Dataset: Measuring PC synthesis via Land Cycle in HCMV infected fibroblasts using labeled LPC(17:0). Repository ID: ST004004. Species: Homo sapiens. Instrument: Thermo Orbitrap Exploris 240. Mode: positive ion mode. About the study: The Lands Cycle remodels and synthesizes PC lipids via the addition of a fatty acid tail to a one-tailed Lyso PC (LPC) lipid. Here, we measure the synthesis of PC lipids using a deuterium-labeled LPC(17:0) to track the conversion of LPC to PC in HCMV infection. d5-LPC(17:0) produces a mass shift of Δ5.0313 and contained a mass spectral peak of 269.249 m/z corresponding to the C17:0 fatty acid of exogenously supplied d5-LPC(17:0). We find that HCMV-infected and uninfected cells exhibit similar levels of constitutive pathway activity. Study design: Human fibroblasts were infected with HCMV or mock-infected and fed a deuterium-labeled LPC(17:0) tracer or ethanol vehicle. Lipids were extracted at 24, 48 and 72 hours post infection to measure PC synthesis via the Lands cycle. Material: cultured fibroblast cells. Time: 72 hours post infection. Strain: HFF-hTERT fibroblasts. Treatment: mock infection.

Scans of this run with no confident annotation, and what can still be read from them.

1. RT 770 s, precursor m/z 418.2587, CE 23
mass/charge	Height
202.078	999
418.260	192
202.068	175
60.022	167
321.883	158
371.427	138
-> Ion formula probably C24H36NO5+. A better scan would help confirm this. Confidence 0.73.
Annotated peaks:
202.078 C16H10+•
418.260 C24H36NO5+ (precursor)
Structure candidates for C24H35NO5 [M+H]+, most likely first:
0.21 Decoquinate, CCCCCCCCCCOc1cc2c(O)c(C(=O)OCC)cnc2cc1OCC
0.79 none of these

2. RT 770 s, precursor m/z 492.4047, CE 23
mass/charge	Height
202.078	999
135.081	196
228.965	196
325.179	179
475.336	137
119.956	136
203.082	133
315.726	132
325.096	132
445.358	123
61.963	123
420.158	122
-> Ion formula probably C30H54NO4+. A better scan would help confirm this.

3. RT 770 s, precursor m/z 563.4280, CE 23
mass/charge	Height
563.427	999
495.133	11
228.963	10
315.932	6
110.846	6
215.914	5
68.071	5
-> Composition C32H60NaO6+; not identified further. This ion alone may not settle the call.

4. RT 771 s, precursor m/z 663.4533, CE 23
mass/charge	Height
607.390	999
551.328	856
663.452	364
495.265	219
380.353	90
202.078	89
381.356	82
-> [M+H]+ of C42H63O4P, probably Tris(2,4-di-tert-butylphenyl)phosphate, CC(C)(C)c1ccc(OP(=O)(Oc2ccc(C(C)(C)C)cc2C(C)(C)C)Oc2ccc(C(C)(C)C)cc2C(C)(C)C)c(C(C)(C)C)c1. Class: Organic phosphoric acids and derivatives. Confidence 0.78.
Annotated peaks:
495.265 C30H40O4P+ (loss of C12H24)
551.328 C34H48O4P+ (loss of C8H16)
607.390 C38H56O4P+ (loss of C4H8)
663.452 C42H64O4P+ (precursor)
Structure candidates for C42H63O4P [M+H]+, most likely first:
0.78 Tris(2,4-di-tert-butylphenyl)phosphate, CC(C)(C)c1ccc(OP(=O)(Oc2ccc(C(C)(C)C)cc2C(C)(C)C)Oc2ccc(C(C)(C)C)cc2C(C)(C)C)c(C(C)(C)C)c1
0.22 none of these

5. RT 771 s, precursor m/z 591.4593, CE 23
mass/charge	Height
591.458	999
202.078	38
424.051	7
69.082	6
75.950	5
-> Composition C34H64NaO6+; not identified further. This ion alone may not settle the call.

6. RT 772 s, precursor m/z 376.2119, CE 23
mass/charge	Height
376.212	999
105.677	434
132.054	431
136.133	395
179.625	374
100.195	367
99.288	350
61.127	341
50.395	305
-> Ion formula probably C21H30NO5+. A better scan would help confirm this. Much of the strong signal is not assigned to this ion.

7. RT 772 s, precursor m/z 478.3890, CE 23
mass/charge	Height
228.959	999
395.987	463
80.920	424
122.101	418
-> Ion formula probably C29H52NO4+. Much of the strong signal is not assigned to this ion.

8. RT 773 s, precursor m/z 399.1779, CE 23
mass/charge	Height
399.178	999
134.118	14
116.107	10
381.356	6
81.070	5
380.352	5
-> Ion formula probably C21H28NaO6+. This ion alone may not settle the call.

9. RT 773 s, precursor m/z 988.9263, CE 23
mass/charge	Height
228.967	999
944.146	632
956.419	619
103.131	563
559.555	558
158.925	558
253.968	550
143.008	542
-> Ion formula probably C63H122NO6+. Much of the strong signal is not assigned to this ion.

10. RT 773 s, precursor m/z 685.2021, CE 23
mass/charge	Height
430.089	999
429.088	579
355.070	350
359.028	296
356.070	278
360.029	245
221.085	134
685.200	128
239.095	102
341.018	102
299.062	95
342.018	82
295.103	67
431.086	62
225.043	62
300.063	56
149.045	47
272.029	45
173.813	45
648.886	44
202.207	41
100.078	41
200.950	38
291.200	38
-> Reads as siloxane background ion. Confidence 0.95. The spectrum may be mixed.

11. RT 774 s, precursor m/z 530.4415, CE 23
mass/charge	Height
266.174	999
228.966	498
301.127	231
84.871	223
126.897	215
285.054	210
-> Ion formula probably C30H60NO6+. A better scan would help confirm this.

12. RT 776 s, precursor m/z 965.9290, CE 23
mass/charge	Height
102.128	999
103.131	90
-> Ion formula probably C61H122NO6+. Class: Glycerolipids. What was isolated is the M+1 isotope of that ion. Confidence 0.78.

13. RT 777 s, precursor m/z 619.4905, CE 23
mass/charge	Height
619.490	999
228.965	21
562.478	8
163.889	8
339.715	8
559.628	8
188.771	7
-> Composition C36H68NaO6+; not identified further. This ion alone may not settle the call.

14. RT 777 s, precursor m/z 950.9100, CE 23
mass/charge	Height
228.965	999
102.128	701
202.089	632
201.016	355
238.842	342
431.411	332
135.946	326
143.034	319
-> Ion formula probably C60H120NO6+.

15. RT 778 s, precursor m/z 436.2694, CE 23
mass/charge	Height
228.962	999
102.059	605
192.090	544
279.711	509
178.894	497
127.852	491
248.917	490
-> Ion formula probably C24H38NO6+. A better scan would help confirm this. Much of the strong signal is not assigned to this ion.
